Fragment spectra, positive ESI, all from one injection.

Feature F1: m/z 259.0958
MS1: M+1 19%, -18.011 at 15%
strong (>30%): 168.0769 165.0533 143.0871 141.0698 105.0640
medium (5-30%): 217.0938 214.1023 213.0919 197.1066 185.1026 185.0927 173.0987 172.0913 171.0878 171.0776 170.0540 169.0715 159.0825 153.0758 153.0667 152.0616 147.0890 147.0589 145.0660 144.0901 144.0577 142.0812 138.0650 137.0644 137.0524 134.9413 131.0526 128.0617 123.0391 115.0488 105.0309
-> Losses from the precursor: CH2O2 to 213.0919. Peaks explained: 213.0919 C14H13O2+, 165.0533 C9H9O3+, 145.0660 C10H9O+, 143.0871 C11H11+, 141.0698 C11H9+. Best ion formula, uncertain: C15H15O4+. Much of the strong signal is not assigned to this ion. Elutes at 18 s. Energy setting: 20.

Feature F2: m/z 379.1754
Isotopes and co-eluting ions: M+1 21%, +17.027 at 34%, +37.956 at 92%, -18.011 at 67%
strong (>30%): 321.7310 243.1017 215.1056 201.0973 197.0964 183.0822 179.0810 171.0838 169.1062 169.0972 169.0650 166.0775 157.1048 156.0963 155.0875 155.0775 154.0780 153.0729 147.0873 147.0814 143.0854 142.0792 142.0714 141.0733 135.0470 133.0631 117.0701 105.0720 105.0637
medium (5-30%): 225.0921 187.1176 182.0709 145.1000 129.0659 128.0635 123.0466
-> Peaks explained: 243.1017 C15H15O3+, 215.1056 C14H15O2+, 197.0964 C14H13O+, 183.0822 C13H11O+, 143.0854 C11H11+, 117.0701 C9H9+. Ion C20H27O7+, likely [M+H]+ of C20H26O7; structure open. Much of the strong signal is not assigned to this ion. Elutes at 20 s. Energy setting: 20.

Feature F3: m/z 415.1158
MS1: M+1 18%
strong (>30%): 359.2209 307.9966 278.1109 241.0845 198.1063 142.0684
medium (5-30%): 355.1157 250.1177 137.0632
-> Best ion formula, uncertain: C20H24KO7+. Another ion of the same compound would help confirm this. Much of the strong signal is not assigned to this ion. Elutes at 17 s. Energy setting: 20.

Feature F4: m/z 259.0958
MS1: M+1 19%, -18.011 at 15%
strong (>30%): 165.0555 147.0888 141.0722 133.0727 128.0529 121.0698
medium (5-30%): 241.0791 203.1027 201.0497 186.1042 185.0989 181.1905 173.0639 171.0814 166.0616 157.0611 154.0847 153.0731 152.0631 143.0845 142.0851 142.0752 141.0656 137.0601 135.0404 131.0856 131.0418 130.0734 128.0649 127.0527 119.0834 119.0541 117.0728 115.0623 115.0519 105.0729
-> Losses from the precursor: C5H8O4 to 127.0527. Best ion formula, uncertain: C15H15O4+. Much of the strong signal is not assigned to this ion. Elutes at 19 s. Energy setting: 20.

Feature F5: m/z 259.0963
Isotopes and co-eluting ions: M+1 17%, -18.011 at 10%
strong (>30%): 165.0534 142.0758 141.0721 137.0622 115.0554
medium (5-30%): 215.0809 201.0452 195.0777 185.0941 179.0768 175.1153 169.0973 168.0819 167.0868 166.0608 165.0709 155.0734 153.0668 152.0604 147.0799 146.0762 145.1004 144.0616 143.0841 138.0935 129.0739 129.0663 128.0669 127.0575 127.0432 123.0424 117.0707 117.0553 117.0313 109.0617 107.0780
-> Fragment formulas: 185.0941 C13H13O+, 167.0868 C13H11+, 165.0709 C13H9+, 165.0534 C9H9O3+, 123.0424 C7H7O2+, 115.0554 C9H7+. Best ion formula, uncertain: C15H15O4+. Estimated probability 0.79. Elutes at 18 s. Energy setting: 20.
Structure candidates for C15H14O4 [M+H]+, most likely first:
furacrinic acid, C=C(CC)C(=O)c1cc2cc(C(=O)O)oc2cc1C (14%)
none of these (86%)

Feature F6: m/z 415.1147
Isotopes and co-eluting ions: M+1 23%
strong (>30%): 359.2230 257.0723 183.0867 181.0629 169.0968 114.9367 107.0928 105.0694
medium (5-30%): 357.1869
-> Best ion formula, uncertain: C20H24KO7+. Another ion of the same compound would help confirm this. Much of the strong signal is not assigned to this ion. Elutes at 19 s. Energy setting: 20.

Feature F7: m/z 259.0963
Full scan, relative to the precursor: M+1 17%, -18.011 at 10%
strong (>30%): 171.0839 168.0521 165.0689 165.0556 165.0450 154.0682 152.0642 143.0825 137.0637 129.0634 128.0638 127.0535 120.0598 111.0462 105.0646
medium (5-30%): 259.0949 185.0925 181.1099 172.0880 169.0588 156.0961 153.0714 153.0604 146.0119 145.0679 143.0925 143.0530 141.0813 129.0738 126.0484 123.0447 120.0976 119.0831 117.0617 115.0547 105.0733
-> Losses from the precursor: C5H8O4 to 127.0535. Fragments: 165.0689 C13H9+, 165.0556 C9H9O3+, 153.0714 C12H9+, 127.0535 C10H7+, 123.0447 C7H7O2+, 115.0547 C9H7+. Best ion formula, uncertain: C15H15O4+. Much of the strong signal is not assigned to this ion. Elutes at 17 s. Energy setting: 20.

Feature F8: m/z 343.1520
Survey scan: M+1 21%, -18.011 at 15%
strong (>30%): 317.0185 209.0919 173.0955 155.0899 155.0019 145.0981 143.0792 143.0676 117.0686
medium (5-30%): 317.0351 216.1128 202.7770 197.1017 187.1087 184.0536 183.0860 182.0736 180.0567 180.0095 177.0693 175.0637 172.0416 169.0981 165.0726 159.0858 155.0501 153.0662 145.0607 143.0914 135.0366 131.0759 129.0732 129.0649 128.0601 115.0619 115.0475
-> Best ion formula, uncertain: C20H23O5+. Another ion of the same compound would help confirm this. Much of the strong signal is not assigned to this ion. Elutes at 19 s. Energy setting: 20.

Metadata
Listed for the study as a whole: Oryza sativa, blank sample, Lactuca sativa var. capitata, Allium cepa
Instrument: Waters Xevo G2 Q-Tof
Sample metadata: cultivar: Coconut ice; growth med: soil (promix and vermiculite); tissue: leaf, stem; organism: Helianthus annuus
Data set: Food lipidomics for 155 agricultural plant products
